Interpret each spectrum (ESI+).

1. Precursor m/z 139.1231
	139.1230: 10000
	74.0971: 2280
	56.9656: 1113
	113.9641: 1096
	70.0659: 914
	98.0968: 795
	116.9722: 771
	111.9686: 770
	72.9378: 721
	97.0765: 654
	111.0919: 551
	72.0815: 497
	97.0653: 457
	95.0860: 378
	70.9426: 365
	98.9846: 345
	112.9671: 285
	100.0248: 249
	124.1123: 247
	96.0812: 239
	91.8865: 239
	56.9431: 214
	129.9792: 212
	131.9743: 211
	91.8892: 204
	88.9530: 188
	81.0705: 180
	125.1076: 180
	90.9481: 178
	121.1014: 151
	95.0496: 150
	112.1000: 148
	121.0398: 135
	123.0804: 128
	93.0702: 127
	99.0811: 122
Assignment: Ion formula C8H15N2+; adduct and structure open. A better scan would help confirm this. Retention 3.5 min.

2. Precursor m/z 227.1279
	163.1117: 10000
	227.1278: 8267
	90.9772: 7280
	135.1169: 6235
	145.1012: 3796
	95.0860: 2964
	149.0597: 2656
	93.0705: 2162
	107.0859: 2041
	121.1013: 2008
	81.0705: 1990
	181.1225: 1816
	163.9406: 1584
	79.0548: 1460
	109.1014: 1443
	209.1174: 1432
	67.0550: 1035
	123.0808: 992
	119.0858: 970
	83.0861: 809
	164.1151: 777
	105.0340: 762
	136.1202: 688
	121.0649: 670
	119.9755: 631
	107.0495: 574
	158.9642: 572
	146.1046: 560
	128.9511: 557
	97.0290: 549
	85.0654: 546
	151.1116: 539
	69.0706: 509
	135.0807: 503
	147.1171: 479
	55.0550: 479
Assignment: Ion C12H19O4+, likely [M+H]+ of C12H18O4; structure open. Estimated probability 0.88. Retention 3.6 min.
Peaks:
- 55.0550 C4H7+
- 67.0550 C5H7+
- 69.0706 C5H9+
- 79.0548 C6H7+
- 81.0705 C6H9+
- 83.0861 C6H11+
- 85.0654 C5H9O+
- 93.0705 C7H9+
- 95.0860 C7H11+
- 97.0290 C5H5O2+
- 105.0340 C7H5O+
- 107.0495 C7H7O+
- 107.0859 C8H11+
- 109.1014 C8H13+
- 119.0858 C9H11+
- 121.0649 C8H9O+
- 121.1013 C9H13+
- 123.0808 C8H11O+
- 135.0807 C9H11O+
- 135.1169 C10H15+
- 145.1012 C11H13+
- 147.1171 C11H15+
- 149.0597 C9H9O2+
- 151.1116 C10H15O+
- 163.1117 C11H15O+
- 181.1225 C11H17O2+
- 209.1174 C12H17O3+
- 227.1278 C12H19O4+ (precursor)

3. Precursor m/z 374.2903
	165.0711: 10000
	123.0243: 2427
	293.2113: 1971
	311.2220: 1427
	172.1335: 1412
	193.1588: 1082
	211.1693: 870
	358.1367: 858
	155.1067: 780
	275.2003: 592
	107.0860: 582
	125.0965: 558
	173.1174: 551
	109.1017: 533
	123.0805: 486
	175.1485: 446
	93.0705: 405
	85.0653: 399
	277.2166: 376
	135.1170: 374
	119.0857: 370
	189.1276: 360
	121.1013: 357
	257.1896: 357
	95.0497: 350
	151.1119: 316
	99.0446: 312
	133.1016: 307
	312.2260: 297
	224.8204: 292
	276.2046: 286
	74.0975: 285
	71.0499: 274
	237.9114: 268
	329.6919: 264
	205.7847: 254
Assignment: Ion C20H40NO5+, likely [M+NH4]+ of C20H36O5; structure open. Retention 3.6 min.

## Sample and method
Organism or sample type: Homo sapiens
Acquired on: Q Exactive
Study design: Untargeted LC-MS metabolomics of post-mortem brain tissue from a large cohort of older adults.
This injection: material: brain tissue
Data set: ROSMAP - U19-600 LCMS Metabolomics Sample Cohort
